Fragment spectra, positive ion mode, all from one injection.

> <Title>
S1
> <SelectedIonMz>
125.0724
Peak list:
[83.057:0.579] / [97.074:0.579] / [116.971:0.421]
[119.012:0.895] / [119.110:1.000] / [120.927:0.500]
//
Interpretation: Best ion formula, uncertain: C6H9N2O+. A better scan would help confirm this. Retention 9.8 min.

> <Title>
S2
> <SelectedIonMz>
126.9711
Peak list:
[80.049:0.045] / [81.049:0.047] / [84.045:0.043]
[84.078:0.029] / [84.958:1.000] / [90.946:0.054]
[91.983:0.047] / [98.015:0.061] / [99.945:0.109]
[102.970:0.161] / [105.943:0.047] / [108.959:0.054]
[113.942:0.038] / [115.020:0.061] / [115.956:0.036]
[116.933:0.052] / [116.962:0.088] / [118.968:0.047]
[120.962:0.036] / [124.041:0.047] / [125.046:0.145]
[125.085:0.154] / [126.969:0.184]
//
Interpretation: Likely inorganic or metal-containing ion. A better scan would help confirm this. Retention 15.0 min.

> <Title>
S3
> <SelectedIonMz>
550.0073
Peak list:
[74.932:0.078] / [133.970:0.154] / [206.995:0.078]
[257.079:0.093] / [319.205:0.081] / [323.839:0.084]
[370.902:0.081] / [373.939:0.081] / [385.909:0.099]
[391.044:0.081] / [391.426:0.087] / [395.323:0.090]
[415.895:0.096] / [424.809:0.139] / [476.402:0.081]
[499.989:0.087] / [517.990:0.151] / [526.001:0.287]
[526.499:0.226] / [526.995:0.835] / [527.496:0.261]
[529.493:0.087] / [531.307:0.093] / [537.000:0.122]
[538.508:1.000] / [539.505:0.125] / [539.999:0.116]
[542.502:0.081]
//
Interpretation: Likely inorganic or metal-containing ion. A better scan would help confirm this. Retention 15.0 min.

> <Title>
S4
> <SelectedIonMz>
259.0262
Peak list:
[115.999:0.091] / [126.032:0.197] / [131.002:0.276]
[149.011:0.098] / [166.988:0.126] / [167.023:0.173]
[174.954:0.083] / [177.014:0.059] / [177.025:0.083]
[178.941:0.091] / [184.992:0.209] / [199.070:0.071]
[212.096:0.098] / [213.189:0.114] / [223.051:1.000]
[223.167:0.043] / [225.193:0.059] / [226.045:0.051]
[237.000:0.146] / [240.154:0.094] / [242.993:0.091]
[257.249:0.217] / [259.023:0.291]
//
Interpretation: Mass differences fit HCl to 223.051. Candidate ion formulas, none certain: C13H8ClN2O2+ 0.23. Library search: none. Retention 4.1 min.

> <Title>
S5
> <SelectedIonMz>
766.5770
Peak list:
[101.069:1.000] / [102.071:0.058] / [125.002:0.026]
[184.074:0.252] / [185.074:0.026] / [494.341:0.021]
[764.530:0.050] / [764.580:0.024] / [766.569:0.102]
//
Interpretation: Best ion formula, uncertain: C44H81NO7P+. Retention 12.1 min.

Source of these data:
Instrument: maXis
This injection: run type: blank
Title: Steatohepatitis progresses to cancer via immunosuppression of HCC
Keywords: HCC, NAFLD, NASH
